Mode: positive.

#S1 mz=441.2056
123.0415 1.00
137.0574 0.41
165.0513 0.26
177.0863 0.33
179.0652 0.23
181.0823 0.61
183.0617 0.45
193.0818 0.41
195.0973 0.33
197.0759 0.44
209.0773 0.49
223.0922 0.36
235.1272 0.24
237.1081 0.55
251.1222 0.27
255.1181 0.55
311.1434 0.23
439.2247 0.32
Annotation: No annotation. Observed at 11.2 min.

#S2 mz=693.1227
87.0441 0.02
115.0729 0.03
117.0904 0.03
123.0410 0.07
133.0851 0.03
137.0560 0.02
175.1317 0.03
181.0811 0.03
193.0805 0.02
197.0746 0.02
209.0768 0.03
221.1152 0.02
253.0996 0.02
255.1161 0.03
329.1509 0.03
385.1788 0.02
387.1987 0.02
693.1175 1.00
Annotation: Low-mass fragments fit 87.0441 C4H7O2+. Observed at 9.5 min.

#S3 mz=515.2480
121.0634 0.25 (C6H7N3+•)
123.0425 1.00
137.0576 0.45
181.0840 0.61 (C6H9N6O+)
183.0626 0.34
193.0842 0.22 (C7H9N6O+)
195.0988 0.27
197.0787 0.36 (C6H9N6O2+)
209.0787 0.37 (C7H9N6O2+)
223.0939 0.32
237.1086 0.35 (C8H17N2O6+)
251.1246 0.24 (C9H19N2O6+)
255.1216 0.60 (C9H15N6O3+)
267.1205 0.21
283.2666 0.21
311.1472 0.22
325.1633 0.22 (C13H21N6O4+)
513.2669 0.24
Annotation: Tentative composition C21H35N6O9+. This spectrum alone may not be enough to confirm it. Estimated probability 0.73. Observed at 11.9 min.

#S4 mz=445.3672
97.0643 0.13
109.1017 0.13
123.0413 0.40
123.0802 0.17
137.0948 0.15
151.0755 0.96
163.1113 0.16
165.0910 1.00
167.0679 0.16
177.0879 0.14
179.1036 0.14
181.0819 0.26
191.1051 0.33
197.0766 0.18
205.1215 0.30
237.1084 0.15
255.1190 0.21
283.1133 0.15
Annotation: Tentative composition C29H49O3+. This scan alone may not settle the call. Observed at 8.3 min.

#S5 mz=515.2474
123.0425 1.00
137.0573 0.41
181.0844 0.78 (C6H9N6O+)
183.0623 0.30
193.0814 0.32
195.0999 0.48 (C7H11N6O+)
197.0796 0.56 (C6H9N6O2+)
209.0791 0.52 (C7H9N6O2+)
211.0944 0.28 (C7H11N6O2+)
235.1326 0.31 (C12H17N3O2+•)
237.1092 0.54 (C8H17N2O6+)
251.1242 0.38 (C9H19N2O6+)
253.1390 0.29
255.1222 0.61 (C11H17N3O4+•)
271.1140 0.31 (C8H19N2O8+)
283.2629 0.38
325.1618 0.37
512.5035 0.32
Annotation: Tentative composition C21H35N6O9+. This spectrum alone may not be enough to confirm it. Estimated probability 0.82. Observed at 11.8 min.

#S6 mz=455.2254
121.0627 0.27 (C6H10NaO+)
123.0430 1.00
137.0583 0.41 (C6H10NaO2+)
179.0681 0.31 (C8H12NaO3+)
181.0844 0.41 (C8H14NaO3+)
183.0624 0.33
193.0836 0.84 (C9H14NaO3+)
195.1009 0.41
197.0797 0.28 (C8H14NaO4+)
209.0787 0.76 (C9H14NaO4+)
223.0943 0.35 (C10H16NaO4+)
235.1305 0.29 (C12H20NaO3+)
237.1080 0.33
253.1060 0.27 (C11H18NaO5+)
255.1201 0.38
267.1209 0.31 (C12H20NaO5+)
323.1471 0.27 (C15H24NaO6+)
455.2244 0.40 (C21H36NaO9+ precursor)
Annotation: Ion C21H36NaO9+, likely [M+Na]+ of C21H36O9; structure open. Estimated probability 0.88. Observed at 11.9 min.

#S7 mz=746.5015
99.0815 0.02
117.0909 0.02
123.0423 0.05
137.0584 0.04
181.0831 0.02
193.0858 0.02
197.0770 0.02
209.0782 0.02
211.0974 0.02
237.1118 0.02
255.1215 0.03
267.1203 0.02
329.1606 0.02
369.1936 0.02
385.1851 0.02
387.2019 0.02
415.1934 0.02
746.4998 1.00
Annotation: No annotation. Observed at 9.9 min.

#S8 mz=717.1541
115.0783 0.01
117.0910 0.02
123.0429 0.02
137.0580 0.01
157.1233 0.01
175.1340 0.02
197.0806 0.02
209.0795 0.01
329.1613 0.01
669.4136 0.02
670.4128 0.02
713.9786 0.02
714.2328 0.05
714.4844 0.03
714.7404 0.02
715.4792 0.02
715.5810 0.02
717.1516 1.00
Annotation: Low-mass fragments fit 157.1233 C9H17O2+. Observed at 9.9 min.

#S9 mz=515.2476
121.0636 0.23 (C6H7N3+•)
123.0427 1.00
137.0571 0.42
165.0519 0.24
181.0832 0.52
183.0637 0.31
193.0853 0.39 (C9H11N3O2+•)
195.1001 0.43 (C7H11N6O+)
197.0784 0.54
209.0785 0.47
223.0948 0.36 (C8H11N6O2+)
237.1109 0.34 (C9H13N6O2+)
251.1243 0.31 (C9H19N2O6+)
253.1039 0.23 (C8H17N2O7+)
255.1204 0.57
267.1206 0.37
269.1341 0.22
513.2648 0.31
Annotation: Tentative composition C21H35N6O9+. This spectrum alone may not be enough to confirm it. Estimated probability 0.78. Observed at 11.7 min.

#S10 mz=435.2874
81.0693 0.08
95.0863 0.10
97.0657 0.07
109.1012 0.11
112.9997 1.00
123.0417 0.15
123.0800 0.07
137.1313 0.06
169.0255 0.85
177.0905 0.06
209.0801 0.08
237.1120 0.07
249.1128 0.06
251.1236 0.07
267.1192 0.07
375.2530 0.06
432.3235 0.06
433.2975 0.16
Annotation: Low-mass fragments fit 169.0255 C6H5N2O4+, 109.1012 C8H13+, 97.0657 C6H9O+, 95.0863 C7H11+. Observed at 7.8 min.

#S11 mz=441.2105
121.0622 0.26 (C6H10NaO+)
123.0417 1.00
137.0579 0.27 (C6H10NaO2+)
179.1043 0.27 (C9H16NaO2+)
181.0833 0.67 (C8H14NaO3+)
183.0639 0.33 (C7H12NaO4+)
193.0835 0.35 (C9H14NaO3+)
195.1010 0.32
197.0788 0.45 (C8H14NaO4+)
209.0788 0.53 (C9H14NaO4+)
223.0953 0.38 (C10H16NaO4+)
235.1295 0.44
237.1113 0.66 (C11H18NaO4+)
251.1264 0.30 (C12H20NaO4+)
255.1216 0.44 (C11H20NaO5+)
267.1230 0.27 (C14H19O5+)
295.1551 0.27 (C16H23O5+)
439.2292 0.29
Annotation: Ion C20H34NaO9+, likely [M+Na]+ of C20H34O9; structure open. This scan alone may not settle the call. Estimated probability 0.72. Observed at 11.8 min.

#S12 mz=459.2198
121.0631 0.20 (C6H10NaO+)
123.0420 1.00
137.0573 0.53 (C6H10NaO2+)
165.0535 0.17 (C7H10NaO3+)
181.0844 0.42 (C8H14NaO3+)
183.0623 0.47
193.0840 0.27 (C9H14NaO3+)
195.1003 0.20 (C9H16NaO3+)
197.0779 0.46
223.0911 0.18
237.1104 0.25 (C11H18NaO4+)
251.1233 0.23
255.1204 0.77 (C11H20NaO5+)
267.1192 0.24
269.1364 0.29 (C12H22NaO5+)
329.1545 0.17
457.3450 0.30
459.2250 0.16 (C20H36NaO10+ precursor)
Annotation: Tentative composition C20H36NaO10+. This ion alone may not settle the call. Estimated probability 0.67. Observed at 11.6 min.

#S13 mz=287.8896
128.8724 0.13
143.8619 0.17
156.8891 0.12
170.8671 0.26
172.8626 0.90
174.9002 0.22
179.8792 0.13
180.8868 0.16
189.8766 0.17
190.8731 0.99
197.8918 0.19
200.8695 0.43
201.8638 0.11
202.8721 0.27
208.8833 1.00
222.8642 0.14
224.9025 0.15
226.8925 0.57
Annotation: Reads as inorganic or metal-containing ion. Estimated probability 0.80. Observed at 12.5 min.

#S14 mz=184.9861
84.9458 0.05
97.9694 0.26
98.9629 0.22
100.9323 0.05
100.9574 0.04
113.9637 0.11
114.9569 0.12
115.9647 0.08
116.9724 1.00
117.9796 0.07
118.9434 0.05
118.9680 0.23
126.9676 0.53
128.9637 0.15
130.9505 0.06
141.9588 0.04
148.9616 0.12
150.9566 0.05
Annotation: Reads as inorganic or metal-containing ion. Estimated probability 0.80. Observed at 12.3 min.

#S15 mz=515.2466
123.0424 1.00
137.0581 0.40
181.0840 0.62 (C6H9N6O+)
183.0624 0.20
195.1008 0.40 (C9H13N3O2+•)
197.0790 0.48 (C6H9N6O2+)
209.0789 0.40 (C7H9N6O2+)
211.0961 0.27 (C9H13N3O3+•)
223.0939 0.29
237.1115 0.31 (C11H15N3O3+•)
251.1249 0.20 (C9H19N2O6+)
255.1214 0.44 (C9H15N6O3+)
256.2635 0.26
271.1141 0.21 (C8H19N2O8+)
283.2639 0.25
295.1504 0.21 (C11H23N2O7+)
512.5071 0.23
513.2661 0.23
Annotation: Tentative composition C21H35N6O9+. This spectrum alone may not be enough to confirm it. Estimated probability 0.75. Observed at 11.9 min.

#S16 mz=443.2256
123.0422 1.00
137.0576 0.53 (C6H10NaO2+)
177.0881 0.23
181.0849 0.55 (C8H14NaO3+)
183.0622 0.24
193.0838 0.26 (C9H14NaO3+)
195.0982 0.25
197.0786 0.48 (C8H14NaO4+)
209.0793 0.48 (C9H14NaO4+)
223.0954 0.43 (C10H16NaO4+)
235.1316 0.28 (C12H20NaO3+)
237.1107 0.60 (C11H18NaO4+)
237.1465 0.20 (C12H22NaO3+)
251.1268 0.39 (C12H20NaO4+)
255.1196 0.56
311.1464 0.21
441.2119 0.26
443.2219 0.40 (C20H36NaO9+ precursor)
Annotation: Tentative composition C20H36NaO9+. This ion alone may not settle the call. Estimated probability 0.76. Observed at 11.8 min.

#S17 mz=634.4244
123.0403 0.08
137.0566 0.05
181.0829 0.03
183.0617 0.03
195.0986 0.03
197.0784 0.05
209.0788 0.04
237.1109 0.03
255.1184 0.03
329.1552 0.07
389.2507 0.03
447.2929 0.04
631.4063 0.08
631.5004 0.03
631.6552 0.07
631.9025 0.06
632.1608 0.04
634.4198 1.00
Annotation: No confident match or formula. Observed at 9.7 min.

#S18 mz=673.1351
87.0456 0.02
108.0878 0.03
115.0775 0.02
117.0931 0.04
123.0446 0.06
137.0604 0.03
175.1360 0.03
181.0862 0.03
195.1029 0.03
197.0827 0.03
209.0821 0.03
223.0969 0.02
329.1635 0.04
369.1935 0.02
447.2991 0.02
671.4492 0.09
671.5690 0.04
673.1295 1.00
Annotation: Low-mass fragments fit 137.0604 C8H9O2+. Observed at 10.0 min.

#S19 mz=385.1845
121.0626 0.22 (C6H10NaO+)
123.0420 0.84
125.0211 0.19 (C4H6NaO3+)
137.0584 0.28 (C6H10NaO2+)
164.0806 0.16
165.0542 0.16 (C9H9O3+)
179.0708 0.19 (C10H11O3+)
179.1046 0.18 (C9H16NaO2+)
181.0849 0.42 (C8H14NaO3+)
183.0641 0.66 (C7H12NaO4+)
193.0844 0.24 (C9H14NaO3+)
195.1010 0.26
197.0790 0.25 (C8H14NaO4+)
223.0974 0.25
237.1118 0.26
251.1252 0.21
255.1213 1.00 (C11H20NaO5+)
383.2034 0.25
Annotation: Tentative composition C17H30NaO8+. Estimated probability 0.60. Observed at 11.8 min.

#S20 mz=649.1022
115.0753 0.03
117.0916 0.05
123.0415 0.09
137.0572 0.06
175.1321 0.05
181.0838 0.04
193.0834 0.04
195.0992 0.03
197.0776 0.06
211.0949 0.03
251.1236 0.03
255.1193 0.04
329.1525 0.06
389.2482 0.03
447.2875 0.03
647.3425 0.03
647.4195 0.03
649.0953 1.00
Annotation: Low-mass fragments fit 117.0916 C6H13O2+. Observed at 9.6 min.

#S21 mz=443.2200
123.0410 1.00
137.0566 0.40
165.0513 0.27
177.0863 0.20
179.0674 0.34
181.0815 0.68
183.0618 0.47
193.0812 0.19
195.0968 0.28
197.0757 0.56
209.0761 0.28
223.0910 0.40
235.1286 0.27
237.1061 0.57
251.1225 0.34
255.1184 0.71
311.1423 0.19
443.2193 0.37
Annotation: Tentative composition C24H31N2O6+. This spectrum alone may not be enough to confirm it. Observed at 11.1 min.

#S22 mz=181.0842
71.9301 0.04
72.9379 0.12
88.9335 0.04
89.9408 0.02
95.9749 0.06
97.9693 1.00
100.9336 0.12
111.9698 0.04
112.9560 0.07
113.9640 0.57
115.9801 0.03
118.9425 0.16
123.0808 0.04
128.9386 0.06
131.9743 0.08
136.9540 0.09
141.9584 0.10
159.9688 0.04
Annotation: Reads as inorganic or metal-containing ion. Estimated probability 0.80. Observed at 12.5 min.

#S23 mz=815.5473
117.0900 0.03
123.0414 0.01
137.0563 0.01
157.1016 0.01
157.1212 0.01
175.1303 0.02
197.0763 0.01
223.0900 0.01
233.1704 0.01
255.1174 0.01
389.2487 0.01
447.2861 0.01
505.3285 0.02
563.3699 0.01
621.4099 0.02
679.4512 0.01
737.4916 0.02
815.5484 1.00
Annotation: Low-mass fragments fit 157.1016 C12H13+. Observed at 9.5 min.

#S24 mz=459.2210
121.0617 0.29
123.0416 1.00
137.0571 0.45 (C6H10NaO2+)
165.0531 0.28 (C7H10NaO3+)
179.0667 0.23
181.0837 0.47 (C8H14NaO3+)
183.0631 0.44 (C7H12NaO4+)
193.0866 0.29 (C11H13O3+)
195.0998 0.31 (C9H16NaO3+)
197.0787 0.57 (C8H14NaO4+)
209.0797 0.22 (C9H14NaO4+)
237.1095 0.22
251.1244 0.21
253.1047 0.19 (C11H18NaO5+)
255.1205 0.86 (C11H20NaO5+)
269.1344 0.38
271.1178 0.20 (C13H19O6+)
325.1606 0.20
Annotation: Tentative composition C20H36NaO10+. This ion alone may not settle the call. Estimated probability 0.54. Observed at 12.1 min.

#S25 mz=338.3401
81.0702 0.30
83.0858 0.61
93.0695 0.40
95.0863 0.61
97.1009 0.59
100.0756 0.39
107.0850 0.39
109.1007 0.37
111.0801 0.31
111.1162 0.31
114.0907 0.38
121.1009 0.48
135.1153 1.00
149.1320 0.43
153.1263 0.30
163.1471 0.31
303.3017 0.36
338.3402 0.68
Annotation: Low-mass fragments fit 97.1009 C7H13+, 95.0863 C7H11+, 83.0858 C6H11+, 81.0702 C6H9+. Observed at 9.2 min.

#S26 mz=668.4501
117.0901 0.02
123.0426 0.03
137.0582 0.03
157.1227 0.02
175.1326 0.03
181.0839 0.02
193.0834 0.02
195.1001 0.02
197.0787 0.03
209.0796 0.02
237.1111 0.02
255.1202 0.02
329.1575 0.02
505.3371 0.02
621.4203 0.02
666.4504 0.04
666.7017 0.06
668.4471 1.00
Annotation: Low-mass fragments fit 157.1227 C9H17O2+. Observed at 9.8 min.

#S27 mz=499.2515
123.0417 1.00
137.0583 0.33 (C6H10NaO2+)
177.0891 0.31 (C9H14NaO2+)
179.0696 0.37
181.0837 0.87 (C8H14NaO3+)
183.0633 0.35 (C7H12NaO4+)
193.0836 0.35 (C9H14NaO3+)
195.0999 0.32 (C9H16NaO3+)
197.0791 0.44 (C8H14NaO4+)
209.0785 0.37 (C9H14NaO4+)
223.0925 0.32
235.1316 0.35 (C12H20NaO3+)
237.1090 0.60
251.1272 0.47 (C12H20NaO4+)
255.1199 0.59
295.1509 0.39
497.2787 0.30
499.2501 0.31 (C23H40NaO10+ precursor)
Annotation: Tentative composition C23H40NaO10+. This scan alone may not settle the call. Estimated probability 0.73. Observed at 12.0 min.

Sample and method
Sample origin: Mus musculus
MS platform: maXis
Preparation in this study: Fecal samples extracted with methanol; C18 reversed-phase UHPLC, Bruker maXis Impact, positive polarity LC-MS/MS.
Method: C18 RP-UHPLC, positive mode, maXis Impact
Extract: methanol
Material: feces
Study: SEED Mouse Fecal
Tags: mouse, fecal, SEED
Repository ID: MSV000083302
